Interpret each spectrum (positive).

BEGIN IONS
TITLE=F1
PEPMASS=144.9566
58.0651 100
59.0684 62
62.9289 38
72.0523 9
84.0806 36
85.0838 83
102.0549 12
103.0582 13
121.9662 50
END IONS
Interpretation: Reads as inorganic or metal-containing ion. This scan alone may not settle the call. The spectrum may be mixed. Retention 5.4 min. Energy setting: 50.

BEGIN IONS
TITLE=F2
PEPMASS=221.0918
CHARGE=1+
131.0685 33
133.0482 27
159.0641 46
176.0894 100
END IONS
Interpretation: Composition C11H13N2O3+; not identified further. This scan alone may not settle the call. Much of the strong signal is not assigned to this ion. Retention 5.4 min. Energy setting: 50.

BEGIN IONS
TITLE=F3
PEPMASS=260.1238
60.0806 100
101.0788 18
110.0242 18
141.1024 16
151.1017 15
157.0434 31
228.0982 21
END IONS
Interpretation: Unassigned. The spectrum may be mixed. Retention 5.4 min. Energy setting: 50.

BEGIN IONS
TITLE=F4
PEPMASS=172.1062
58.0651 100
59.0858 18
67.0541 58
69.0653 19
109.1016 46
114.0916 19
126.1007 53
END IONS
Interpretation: Mass differences fit CH2O2 to 126.1007. The spectrum may be mixed. Retention 5.4 min. Energy setting: 50.

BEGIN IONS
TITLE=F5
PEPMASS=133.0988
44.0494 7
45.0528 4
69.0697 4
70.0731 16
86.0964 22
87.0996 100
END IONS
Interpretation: No confident match or formula. The spectrum may be mixed. Retention 5.4 min. Energy setting: 50.

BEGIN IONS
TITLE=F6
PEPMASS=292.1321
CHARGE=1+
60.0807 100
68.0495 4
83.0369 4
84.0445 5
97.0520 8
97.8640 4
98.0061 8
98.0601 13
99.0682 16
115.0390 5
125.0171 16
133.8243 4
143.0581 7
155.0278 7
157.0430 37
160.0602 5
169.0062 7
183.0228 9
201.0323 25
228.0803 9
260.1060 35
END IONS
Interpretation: Mass differences fit CH4O to 260.1060. Tentative formulas, best first: C11H22N3O4S+ 0.61. If right, neutral C11H21N3O4S, [M+H]+. Assuming C11H22N3O4S+: fragments: 260.1060 C10H18N3O3S+, 228.0803 C9H14N3O2S+, 160.0602 C6H10NO4+, 157.0430 C6H9N2OS+, 155.0278 C6H7N2OS+, 125.0171 C5H5N2S+, 115.0390 C5H7O3+, 98.0601 C5H8NO+, 98.0061 C4H4NS+, 84.0445 C4H6NO+, 60.0807 C3H10N+. Retention 5.4 min. Energy setting: 50.

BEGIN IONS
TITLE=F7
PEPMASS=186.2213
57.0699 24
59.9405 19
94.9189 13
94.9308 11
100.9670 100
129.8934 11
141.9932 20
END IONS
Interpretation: Tentative composition C12H28N+. Much of the strong signal is not assigned to this ion. The spectrum may be mixed. Retention 5.4 min. Energy setting: 50.

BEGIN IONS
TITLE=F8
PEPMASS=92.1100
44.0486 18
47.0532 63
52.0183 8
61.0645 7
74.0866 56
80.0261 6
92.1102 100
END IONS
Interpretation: Mass differences fit C2H7N to 47.0532. Retention 5.4 min. Energy setting: 50.

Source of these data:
Acquired on: Thermo Orbitrap Exploris 240
Run type: pooled QC
Run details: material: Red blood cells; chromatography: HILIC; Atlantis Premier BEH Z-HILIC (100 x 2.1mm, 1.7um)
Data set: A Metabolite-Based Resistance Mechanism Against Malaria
